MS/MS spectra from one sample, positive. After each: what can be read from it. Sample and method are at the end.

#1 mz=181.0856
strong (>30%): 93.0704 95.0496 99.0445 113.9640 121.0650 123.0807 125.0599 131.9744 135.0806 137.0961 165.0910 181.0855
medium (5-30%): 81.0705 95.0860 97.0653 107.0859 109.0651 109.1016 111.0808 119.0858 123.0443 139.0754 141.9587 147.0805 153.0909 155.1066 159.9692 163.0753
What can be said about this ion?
Main product ions: 125.0599 C7H9O2+, 99.0445 C5H7O2+, 95.0496 C6H7O+, 93.0704 C7H9+. Best ion formula, uncertain: C10H13O3+. Estimated probability 0.88. Elutes at 1.4 min.

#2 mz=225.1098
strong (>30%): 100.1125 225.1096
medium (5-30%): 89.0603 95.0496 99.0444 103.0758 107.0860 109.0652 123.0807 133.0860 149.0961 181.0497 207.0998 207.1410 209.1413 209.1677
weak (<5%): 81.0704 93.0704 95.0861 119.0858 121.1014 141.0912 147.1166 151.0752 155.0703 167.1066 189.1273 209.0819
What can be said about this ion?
Ion C10H18NaO4+, likely [M+Na]+ of C10H18O4; structure open. Elutes at 1.4 min.

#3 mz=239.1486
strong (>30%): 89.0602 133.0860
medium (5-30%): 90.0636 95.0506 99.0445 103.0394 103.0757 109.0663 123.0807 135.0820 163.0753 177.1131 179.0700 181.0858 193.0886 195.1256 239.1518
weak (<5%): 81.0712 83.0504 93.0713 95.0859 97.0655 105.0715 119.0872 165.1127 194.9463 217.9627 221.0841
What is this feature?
Tentatively pentaethylene glycol, OCCOCCOCCOCCOCCO or a related isomer (C10H22O6, [M+H]+). Estimated probability 0.58. Elutes at 1.4 min.
Structure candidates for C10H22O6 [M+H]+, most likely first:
- pentaethylene glycol, OCCOCCOCCOCCOCCO 0.43
- not listed 0.57

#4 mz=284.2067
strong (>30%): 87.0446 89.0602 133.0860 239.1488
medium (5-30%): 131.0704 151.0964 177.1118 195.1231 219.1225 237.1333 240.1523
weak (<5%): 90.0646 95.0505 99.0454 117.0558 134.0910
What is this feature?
Best ion formula, uncertain: C12H30NO6+. Estimated probability 0.63. Elutes at 1.3 min.
Structure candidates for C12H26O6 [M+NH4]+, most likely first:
- 3,6,9,12,15-Pentaoxaheptadecan-1-ol, CCOCCOCCOCCOCCOCCO 0.18
- CCOC(COCCOCCOCCO)OCC (in silico) 0.03
- not listed 0.79

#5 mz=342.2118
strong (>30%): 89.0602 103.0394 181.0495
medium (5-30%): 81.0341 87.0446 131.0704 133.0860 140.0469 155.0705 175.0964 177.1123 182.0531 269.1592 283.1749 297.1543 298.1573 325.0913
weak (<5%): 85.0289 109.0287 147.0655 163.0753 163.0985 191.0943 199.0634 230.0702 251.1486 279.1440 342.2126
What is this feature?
Best ion formula, uncertain: C14H32NO8+. Estimated probability 0.67. Elutes at 1.6 min.

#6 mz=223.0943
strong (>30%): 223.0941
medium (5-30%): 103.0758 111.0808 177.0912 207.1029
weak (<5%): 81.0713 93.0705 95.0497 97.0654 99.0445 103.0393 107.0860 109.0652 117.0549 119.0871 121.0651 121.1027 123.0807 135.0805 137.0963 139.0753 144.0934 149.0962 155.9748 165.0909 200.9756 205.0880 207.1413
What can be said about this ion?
Composition C10H16NaO4+; not identified further. A better scan would help confirm this. Elutes at 1.5 min.

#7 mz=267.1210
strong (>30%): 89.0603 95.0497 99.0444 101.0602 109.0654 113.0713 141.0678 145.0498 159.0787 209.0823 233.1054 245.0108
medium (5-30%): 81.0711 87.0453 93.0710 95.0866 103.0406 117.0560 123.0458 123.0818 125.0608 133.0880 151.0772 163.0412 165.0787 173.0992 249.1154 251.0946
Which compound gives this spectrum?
Low-mass fragments fit 113.0713 C5H9N2O+, 109.0654 C7H9O+, 101.0602 C5H9O2+, 99.0444 C5H7O2+, 89.0603 C4H9O2+. Elutes at 1.5 min.

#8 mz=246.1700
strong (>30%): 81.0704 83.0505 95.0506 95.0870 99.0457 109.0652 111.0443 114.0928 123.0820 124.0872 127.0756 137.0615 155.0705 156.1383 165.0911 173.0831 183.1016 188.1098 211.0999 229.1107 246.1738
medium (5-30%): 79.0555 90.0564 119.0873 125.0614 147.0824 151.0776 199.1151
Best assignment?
Best ion formula, uncertain: C12H24NO4+. Elutes at 1.5 min.

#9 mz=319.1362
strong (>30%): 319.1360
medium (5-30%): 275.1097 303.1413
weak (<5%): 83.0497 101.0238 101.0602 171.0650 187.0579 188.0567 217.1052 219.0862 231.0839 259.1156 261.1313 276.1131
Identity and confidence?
Best ion formula, uncertain: C12H24NaO8+. Elutes at 1.5 min.

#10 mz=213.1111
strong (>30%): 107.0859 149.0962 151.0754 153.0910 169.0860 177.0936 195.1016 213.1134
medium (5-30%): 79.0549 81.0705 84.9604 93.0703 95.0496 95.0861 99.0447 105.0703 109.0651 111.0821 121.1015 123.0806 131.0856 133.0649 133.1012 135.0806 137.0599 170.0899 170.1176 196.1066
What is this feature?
Composition C11H17O4+; not identified further. A better scan would help confirm this. Estimated probability 0.93. Elutes at 1.4 min.

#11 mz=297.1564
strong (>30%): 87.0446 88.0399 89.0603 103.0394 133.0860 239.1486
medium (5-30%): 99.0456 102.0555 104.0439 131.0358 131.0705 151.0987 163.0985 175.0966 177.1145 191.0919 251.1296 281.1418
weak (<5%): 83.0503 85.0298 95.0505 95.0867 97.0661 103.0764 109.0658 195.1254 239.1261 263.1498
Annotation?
Likely magnesium adduct ion: MgC17H23NO2+. Estimated probability 0.78. Elutes at 1.5 min.

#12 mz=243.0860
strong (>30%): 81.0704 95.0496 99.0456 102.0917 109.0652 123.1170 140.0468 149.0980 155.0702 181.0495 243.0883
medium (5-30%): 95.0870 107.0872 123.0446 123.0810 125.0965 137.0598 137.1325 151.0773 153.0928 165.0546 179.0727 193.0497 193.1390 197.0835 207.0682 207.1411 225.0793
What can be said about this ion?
Low-mass fragments fit 123.0446 C7H7O2+, 109.0652 C7H9O+, 95.0496 C6H7O+, 81.0704 C6H9+. Elutes at 1.4 min.

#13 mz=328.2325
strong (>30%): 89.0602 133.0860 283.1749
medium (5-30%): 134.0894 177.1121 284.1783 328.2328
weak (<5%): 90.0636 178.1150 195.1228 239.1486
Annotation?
Tentatively CCOCCOCCOCCOCCOCCOCCO (C14H30O7, [M+NH4]+). Estimated probability 0.62. Elutes at 1.5 min.
Structure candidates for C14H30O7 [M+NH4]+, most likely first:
- CCOCCOCCOCCOCCOCCOCCO 0.62
- not listed 0.38

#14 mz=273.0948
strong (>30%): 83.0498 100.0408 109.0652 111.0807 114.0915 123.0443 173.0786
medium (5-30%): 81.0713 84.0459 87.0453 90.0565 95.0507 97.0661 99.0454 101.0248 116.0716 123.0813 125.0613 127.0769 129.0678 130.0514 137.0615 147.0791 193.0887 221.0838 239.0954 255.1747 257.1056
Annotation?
Low-mass fragments fit 123.0443 C7H7O2+, 114.0915 C6H12NO+, 111.0807 C7H11O+, 109.0652 C7H9O+, 83.0498 C5H7O+. Elutes at 1.5 min.

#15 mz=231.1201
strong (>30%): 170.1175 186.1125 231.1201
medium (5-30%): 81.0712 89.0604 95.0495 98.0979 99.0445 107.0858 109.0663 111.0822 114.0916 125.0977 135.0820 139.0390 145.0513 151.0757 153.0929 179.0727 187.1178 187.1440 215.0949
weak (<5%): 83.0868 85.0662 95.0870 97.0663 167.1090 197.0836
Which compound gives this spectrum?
Composition C9H20NaO5+; not identified further. Another ion of the same compound would help confirm this. Elutes at 1.5 min.

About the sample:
Source given for the study: environmental samples
MS platform: Q Exactive
Study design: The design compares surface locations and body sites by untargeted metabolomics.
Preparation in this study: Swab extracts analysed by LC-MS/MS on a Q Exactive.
Material: car surface swab
Area: back
Title: MS Human habitat Group 3
